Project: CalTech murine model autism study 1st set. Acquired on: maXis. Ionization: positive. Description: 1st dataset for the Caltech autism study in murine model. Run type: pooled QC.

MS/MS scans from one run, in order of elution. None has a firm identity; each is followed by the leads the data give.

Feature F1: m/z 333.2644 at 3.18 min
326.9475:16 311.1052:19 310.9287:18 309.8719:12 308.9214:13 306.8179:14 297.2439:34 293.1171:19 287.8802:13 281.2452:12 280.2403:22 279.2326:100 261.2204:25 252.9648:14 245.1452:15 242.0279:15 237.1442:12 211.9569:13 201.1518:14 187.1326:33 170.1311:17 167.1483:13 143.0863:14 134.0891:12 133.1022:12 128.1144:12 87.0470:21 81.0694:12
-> Best ion formula, uncertain: C18H37O5+.

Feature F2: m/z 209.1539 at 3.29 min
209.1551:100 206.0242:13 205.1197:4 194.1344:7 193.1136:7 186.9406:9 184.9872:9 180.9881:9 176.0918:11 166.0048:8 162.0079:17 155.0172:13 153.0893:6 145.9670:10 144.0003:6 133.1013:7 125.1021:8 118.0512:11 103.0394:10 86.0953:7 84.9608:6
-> Formula: undetermined. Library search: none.

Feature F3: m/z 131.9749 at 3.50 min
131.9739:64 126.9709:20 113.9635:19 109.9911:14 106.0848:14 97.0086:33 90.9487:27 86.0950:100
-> Probably not a sample metabolite as such: iron adduct ion, FeC2H6NO2+. (p = 0.95)

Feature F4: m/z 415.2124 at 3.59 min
415.2090:17[C24H31O6+ precursor] 413.2231:4 397.2082:3 390.1270:3 373.3574:4 370.9445:4 356.8332:3 354.8932:4 325.1705:4 298.9370:3 292.0322:3 290.0529:4 281.1366:8[C15H21O5+] 278.9396:3 265.1412:3 260.8766:3 258.1291:3 240.8530:4 195.0290:4[C9H7O5+] 147.0672:5 144.0608:3 135.0832:12 124.8968:3 120.0921:9 119.0862:100[C9H11+] 117.0706:4[C9H9+] 117.0500:5 83.0192:5
-> Best ion formula, uncertain: C24H31O6+. (p = 0.67)

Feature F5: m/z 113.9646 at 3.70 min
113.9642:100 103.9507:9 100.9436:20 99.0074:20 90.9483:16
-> Probably not a sample metabolite as such: iron adduct ion, FeC2H4NO+. A better scan would help confirm this. (p = 0.91)

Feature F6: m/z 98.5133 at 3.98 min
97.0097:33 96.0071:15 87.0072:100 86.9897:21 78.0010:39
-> Formula: undetermined. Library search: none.

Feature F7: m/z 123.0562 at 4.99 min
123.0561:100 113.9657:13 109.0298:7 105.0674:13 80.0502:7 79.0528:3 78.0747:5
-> Neutral losses: HNCO to 80.0502. Formula: undetermined. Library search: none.

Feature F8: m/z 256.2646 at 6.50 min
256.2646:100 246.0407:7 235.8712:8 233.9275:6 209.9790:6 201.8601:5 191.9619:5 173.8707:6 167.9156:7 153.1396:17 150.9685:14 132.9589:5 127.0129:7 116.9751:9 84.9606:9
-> Best ion formula, uncertain: C16H34NO+. A better scan would help confirm this.

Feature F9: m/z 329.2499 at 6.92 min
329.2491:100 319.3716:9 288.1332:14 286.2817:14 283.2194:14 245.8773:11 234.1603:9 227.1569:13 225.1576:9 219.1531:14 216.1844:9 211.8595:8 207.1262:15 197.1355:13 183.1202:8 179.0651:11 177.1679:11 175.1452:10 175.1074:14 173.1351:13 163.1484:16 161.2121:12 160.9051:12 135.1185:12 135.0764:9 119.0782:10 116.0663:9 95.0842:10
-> Formula: undetermined. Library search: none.

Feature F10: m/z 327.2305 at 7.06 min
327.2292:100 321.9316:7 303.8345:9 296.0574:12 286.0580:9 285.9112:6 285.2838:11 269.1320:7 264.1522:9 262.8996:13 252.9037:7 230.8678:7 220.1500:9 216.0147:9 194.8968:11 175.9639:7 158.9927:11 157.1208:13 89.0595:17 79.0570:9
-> Best ion formula, uncertain: C20H32NaO2+. Another ion of the same compound would help confirm this.

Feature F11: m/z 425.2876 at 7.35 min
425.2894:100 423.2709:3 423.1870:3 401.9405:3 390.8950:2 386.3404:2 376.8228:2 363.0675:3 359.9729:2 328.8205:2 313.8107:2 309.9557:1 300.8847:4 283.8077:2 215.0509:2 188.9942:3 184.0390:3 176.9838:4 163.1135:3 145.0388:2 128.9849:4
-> Composition C22H42NaO6+; not identified further. Another ion of the same compound would help confirm this.

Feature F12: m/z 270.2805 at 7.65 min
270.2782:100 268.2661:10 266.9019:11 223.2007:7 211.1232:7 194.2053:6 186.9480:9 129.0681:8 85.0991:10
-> Best ion formula, uncertain: C17H36NO+. A better scan would help confirm this.

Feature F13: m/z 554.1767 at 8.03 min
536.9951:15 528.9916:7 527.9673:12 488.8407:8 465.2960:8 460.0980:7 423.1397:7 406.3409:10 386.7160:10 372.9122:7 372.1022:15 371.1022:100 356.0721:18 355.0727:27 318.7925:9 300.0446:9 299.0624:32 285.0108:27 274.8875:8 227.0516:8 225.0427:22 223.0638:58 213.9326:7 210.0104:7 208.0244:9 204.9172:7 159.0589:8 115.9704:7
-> Likely siloxane background ion. A better scan would help confirm this. (p = 0.93)

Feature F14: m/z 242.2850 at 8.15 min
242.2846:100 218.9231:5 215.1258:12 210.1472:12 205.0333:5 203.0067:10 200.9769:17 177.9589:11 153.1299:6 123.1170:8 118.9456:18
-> Best ion formula, uncertain: C16H36N+. A better scan would help confirm this.

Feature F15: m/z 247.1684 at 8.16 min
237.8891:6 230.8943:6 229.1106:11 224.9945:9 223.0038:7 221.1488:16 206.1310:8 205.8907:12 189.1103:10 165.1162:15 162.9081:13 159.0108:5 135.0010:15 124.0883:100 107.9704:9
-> Best ion formula, uncertain: C16H23O2+. (p = 0.85)

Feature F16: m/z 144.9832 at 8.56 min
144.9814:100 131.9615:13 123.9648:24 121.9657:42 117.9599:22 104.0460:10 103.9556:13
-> Likely inorganic or metal-containing ion. (p = 0.80)

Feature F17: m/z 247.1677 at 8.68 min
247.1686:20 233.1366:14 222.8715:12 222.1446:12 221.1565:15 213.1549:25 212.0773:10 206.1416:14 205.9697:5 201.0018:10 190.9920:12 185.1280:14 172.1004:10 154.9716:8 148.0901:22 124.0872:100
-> Best ion formula, uncertain: C12H19N6+. A better scan would help confirm this.

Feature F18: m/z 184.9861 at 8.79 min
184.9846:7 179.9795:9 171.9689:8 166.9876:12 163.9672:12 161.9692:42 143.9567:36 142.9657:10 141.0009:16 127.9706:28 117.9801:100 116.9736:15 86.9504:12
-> Likely inorganic or metal-containing ion. (p = 0.80)

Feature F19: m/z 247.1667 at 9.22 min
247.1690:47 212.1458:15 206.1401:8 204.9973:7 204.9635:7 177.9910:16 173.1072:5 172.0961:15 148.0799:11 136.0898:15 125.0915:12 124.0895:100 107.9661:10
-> Best ion formula, uncertain: C12H19N6+. A better scan would help confirm this. Some main peaks are unassigned, so the spectrum may be mixed.
